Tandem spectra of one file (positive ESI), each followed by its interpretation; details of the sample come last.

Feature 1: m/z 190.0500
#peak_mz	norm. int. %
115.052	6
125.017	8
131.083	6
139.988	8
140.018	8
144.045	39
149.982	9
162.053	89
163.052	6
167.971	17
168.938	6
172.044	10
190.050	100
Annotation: Ion formula C10H8NO3+; adduct and structure open. This scan alone may not settle the call. Eluted at 2.2 min.

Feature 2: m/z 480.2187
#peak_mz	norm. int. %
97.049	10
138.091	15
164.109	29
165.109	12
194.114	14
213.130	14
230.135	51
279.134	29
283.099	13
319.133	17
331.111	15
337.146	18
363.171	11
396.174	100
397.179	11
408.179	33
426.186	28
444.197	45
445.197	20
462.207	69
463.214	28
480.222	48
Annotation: C19H34N3O11+; most likely C19H33N3O11 as [M+H]+. No structure assigned. Eluted at 2.0 min.
Assigned peaks: m/z 480.222 C19H34N3O11+ (precursor); m/z 463.214 C19H33N3O10+•; m/z 462.207 C19H32N3O10+ loss of H2O; m/z 444.197 C19H30N3O9+ loss of 2 H2O; m/z 426.186 C19H28N3O8+ loss of 3 H2O; m/z 331.111 C13H19N2O8+; m/z 319.133 C9H23N2O10+; m/z 138.091 C8H12NO+
Structure candidates for C19H33N3O11 [M+H]+, most likely first: CC(C)CC(NCC(=O)C(O)C(O)C(O)CO)C(=O)NC(CC(=O)O)C(=O)NC(C)C(=O)O (in silico), p=12%; none of these, p=88%

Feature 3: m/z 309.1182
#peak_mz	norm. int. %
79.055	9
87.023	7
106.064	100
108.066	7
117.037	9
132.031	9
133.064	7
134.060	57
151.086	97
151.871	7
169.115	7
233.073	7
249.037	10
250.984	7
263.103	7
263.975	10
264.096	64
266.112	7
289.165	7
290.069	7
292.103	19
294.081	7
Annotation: Precursor loses CH3NO to 264.096. By mass alone: 108.066 C3H10NO3+. No confident formula. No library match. Eluted at 1.9 min.

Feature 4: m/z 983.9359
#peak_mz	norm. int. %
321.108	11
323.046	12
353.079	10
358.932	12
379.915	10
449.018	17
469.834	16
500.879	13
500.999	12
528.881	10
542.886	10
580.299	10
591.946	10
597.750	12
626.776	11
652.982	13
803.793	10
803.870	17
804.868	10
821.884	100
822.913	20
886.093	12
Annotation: Tentative composition C65H123O5+. Eluted at 1.9 min.

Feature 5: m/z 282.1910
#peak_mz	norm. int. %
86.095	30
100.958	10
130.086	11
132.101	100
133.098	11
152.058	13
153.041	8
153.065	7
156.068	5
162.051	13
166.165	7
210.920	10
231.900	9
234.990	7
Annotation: C12H28NO6+; most likely C12H27NO6 as [M+H]+. No structure assigned. This scan alone may not settle the call. Eluted at 0.6 min.
Assigned peaks: m/z 132.101 C6H14NO2+; m/z 130.086 C6H12NO2+
Structure candidates for C12H27NO6 [M+H]+, most likely first: OCCOCCOCCOCCN(CCO)CCO, p=13%; OCCOCCNCCOCCOCCOCCO, p=5%; none of these, p=82%

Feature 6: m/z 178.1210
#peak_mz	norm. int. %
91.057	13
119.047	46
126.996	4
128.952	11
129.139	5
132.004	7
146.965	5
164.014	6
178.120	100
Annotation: Precursor loses C3H9N to 119.047. No confident formula. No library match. Eluted at 1.8 min.

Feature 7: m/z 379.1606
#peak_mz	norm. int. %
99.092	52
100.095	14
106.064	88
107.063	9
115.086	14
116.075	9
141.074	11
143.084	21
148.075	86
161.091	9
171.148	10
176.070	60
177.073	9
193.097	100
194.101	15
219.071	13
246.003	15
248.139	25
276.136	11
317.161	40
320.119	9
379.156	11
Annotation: Tentative composition C17H23N4O6+. Eluted at 2.2 min.
Assigned peaks: m/z 379.156 C17H23N4O6+ (precursor); m/z 317.161 C16H21N4O3+ loss of CH2O3; m/z 248.139 C13H18N3O2+; m/z 219.071 C6H11N4O5+; m/z 193.097 C10H13N2O2+; m/z 176.070 C10H10NO2+; m/z 171.148 C9H19N2O+; m/z 161.091 C6H13N2O3+; m/z 148.075 C9H10NO+; m/z 115.086 C5H11N2O+; m/z 99.092 C5H11N2+

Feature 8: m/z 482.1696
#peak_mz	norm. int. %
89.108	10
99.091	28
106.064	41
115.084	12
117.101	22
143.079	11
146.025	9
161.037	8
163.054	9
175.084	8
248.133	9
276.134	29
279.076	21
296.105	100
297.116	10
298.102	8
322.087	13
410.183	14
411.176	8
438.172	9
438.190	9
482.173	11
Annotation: By mass alone: 117.101 C5H13N2O+, 106.064 C7H8N+, 99.091 C5H11N2+, 89.108 C4H13N2+. No confident formula. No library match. Eluted at 2.3 min.

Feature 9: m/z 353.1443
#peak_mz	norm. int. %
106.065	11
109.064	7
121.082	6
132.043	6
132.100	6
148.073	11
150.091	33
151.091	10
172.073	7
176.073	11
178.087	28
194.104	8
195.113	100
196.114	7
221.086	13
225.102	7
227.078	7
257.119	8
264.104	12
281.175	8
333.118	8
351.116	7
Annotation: C15H21N4O6+; most likely C15H20N4O6 as [M+H]+. No structure assigned. This scan alone may not settle the call. Eluted at 2.1 min.
Assigned peaks: m/z 225.102 C14H13N2O+; m/z 195.113 C10H15N2O2+; m/z 150.091 C9H12NO+; m/z 109.064 C7H9O+; m/z 106.065 C7H8N+

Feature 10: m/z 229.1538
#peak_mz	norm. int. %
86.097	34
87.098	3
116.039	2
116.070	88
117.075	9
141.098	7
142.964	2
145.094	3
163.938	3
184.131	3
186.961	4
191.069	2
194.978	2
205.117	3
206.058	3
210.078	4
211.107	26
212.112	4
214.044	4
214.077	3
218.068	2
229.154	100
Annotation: C11H21N2O3+; most likely C11H20N2O3 as [M+H]+. No structure assigned. This scan alone may not settle the call. Eluted at 2.2 min.
Assigned peaks: m/z 229.154 C11H21N2O3+ (precursor); m/z 116.070 C5H10NO2+; m/z 86.097 C5H12N+

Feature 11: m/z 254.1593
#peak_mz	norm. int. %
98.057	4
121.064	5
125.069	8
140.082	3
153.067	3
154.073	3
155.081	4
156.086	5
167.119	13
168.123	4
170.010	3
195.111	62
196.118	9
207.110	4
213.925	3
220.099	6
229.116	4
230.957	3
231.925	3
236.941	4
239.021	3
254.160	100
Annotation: C11H20N5O2+; most likely C11H19N5O2 as [M+H]+. No structure assigned. This scan alone may not settle the call. Eluted at 1.4 min.
Assigned peaks: m/z 254.160 C11H20N5O2+ (precursor); m/z 196.118 C8H14N5O+ loss of C3H6O; m/z 195.111 C10H15N2O2+ loss of CH5N3; m/z 155.081 C7H11N2O2+ loss of C4H9N3; m/z 154.073 C5H8N5O+; m/z 140.082 C6H10N3O+; m/z 121.064 C8H9O+
Structure candidates for C11H19N5O2 [M+H]+, most likely first: Verpacamide A, NC(N)=NCCCC1NC(=O)C2CCCN2C1=O, p=47%; none of these, p=53%

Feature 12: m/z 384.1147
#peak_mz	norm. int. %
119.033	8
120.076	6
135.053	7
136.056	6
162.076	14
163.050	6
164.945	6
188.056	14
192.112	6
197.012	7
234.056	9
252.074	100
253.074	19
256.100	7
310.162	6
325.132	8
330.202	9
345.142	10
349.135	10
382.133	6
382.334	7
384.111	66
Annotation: No confident formula. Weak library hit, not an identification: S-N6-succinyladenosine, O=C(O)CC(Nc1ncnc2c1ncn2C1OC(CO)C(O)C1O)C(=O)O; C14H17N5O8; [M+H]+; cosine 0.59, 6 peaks. Eluted at 2.0 min.

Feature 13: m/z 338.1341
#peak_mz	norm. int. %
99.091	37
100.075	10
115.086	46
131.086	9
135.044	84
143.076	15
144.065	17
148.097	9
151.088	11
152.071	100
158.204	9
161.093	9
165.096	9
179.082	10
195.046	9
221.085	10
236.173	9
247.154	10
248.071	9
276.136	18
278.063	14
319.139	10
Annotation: Tentative composition C15H20N3O6+. Eluted at 2.5 min.
Assigned peaks: m/z 179.082 C9H11N2O2+; m/z 152.071 C8H10NO2+; m/z 148.097 C6H14NO3+; m/z 144.065 C6H10NO3+; m/z 135.044 C8H7O2+; m/z 131.086 C10H11+; m/z 115.086 C5H11N2O+; m/z 100.075 C5H10NO+; m/z 99.091 C5H11N2+

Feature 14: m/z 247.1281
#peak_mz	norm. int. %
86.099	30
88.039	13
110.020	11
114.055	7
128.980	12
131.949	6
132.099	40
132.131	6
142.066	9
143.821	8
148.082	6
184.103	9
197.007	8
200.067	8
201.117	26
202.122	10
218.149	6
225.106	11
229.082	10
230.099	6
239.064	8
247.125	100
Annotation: By mass alone: 142.066 C10H8N+, 114.055 C5H8NO2+, 88.039 C3H6NO2+. No confident formula. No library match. Eluted at 2.0 min.

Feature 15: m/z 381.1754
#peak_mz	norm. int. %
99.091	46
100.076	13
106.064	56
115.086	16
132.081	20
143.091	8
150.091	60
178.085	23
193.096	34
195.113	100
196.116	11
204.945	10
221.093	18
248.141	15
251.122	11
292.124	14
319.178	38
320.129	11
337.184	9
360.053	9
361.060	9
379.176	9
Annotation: By mass alone: 132.081 C9H10N+, 115.086 C5H11N2O+, 99.091 C5H11N2+. No confident formula. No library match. Eluted at 2.3 min.

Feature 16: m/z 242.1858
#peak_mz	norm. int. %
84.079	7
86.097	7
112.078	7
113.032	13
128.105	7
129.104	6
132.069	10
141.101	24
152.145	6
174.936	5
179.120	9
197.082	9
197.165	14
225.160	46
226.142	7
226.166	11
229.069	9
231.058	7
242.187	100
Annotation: Tentative composition C12H24N3O2+. This scan alone may not settle the call. Eluted at 2.0 min.

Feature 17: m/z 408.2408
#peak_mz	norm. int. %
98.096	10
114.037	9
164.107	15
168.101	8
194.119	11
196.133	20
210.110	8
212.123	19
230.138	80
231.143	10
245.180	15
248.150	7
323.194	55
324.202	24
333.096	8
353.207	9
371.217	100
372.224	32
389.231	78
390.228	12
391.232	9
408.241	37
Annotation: Precursor loses H2O to 390.228. By mass alone: 98.096 C6H12N+. No confident formula. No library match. Eluted at 2.4 min.

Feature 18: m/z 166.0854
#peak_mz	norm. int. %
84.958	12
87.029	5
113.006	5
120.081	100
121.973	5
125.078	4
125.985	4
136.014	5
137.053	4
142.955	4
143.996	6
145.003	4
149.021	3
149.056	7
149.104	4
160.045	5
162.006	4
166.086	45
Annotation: C9H12NO2+; most likely C9H11NO2 as [M+H]+. No structure assigned. Eluted at 0.9 min.
Assigned peaks: m/z 166.086 C9H12NO2+ (precursor); m/z 120.081 C8H10N+ loss of CH2O2
Structure candidates for C9H11NO2 [M+H]+, most likely first: Phenylalanine, NC(Cc1ccccc1)C(=O)O, p=43%; none of these, p=57%

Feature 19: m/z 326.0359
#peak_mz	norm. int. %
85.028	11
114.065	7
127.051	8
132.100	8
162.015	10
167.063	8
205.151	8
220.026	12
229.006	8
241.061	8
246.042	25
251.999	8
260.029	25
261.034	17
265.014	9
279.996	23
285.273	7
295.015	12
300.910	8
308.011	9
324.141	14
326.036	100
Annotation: Tentative composition C11H12N5O3S2+. This scan alone may not settle the call. Eluted at 2.3 min.

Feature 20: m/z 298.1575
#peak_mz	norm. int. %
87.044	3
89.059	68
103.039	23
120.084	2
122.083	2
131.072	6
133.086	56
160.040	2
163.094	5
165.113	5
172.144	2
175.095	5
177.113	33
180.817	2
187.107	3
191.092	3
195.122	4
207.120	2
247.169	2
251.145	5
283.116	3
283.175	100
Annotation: By mass alone: 89.059 C4H9O2+. Often a marker: 89.059 (polyethylene glycol unit); isomers are possible. No confident formula. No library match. Eluted at 2.4 min.

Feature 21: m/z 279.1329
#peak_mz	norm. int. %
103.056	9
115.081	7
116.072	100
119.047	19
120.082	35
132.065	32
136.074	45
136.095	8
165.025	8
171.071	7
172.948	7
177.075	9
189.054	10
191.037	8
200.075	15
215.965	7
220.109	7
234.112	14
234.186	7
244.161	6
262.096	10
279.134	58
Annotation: Tentative composition C14H19N2O4+. Eluted at 2.0 min.

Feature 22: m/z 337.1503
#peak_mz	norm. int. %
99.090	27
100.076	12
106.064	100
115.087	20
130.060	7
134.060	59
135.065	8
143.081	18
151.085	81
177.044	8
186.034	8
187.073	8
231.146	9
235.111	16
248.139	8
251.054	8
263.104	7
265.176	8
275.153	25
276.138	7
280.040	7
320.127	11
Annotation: Tentative composition C15H21N4O5+. Eluted at 2.2 min.
Assigned peaks: m/z 263.104 C13H15N2O4+ loss of C2H6N2O; m/z 248.139 C13H18N3O2+ loss of C2H3NO3; m/z 151.085 C8H11N2O+; m/z 143.081 C6H11N2O2+; m/z 134.060 C8H8NO+; m/z 115.087 C5H11N2O+; m/z 106.064 C7H8N+; m/z 100.076 C5H10NO+; m/z 99.090 C5H11N2+

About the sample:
Sample origin: Homo sapiens
MS platform: maXis impact HD
Sample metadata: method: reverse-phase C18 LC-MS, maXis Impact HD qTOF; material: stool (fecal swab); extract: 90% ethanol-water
Dataset: American Gut Phase 1 - Metabolomics
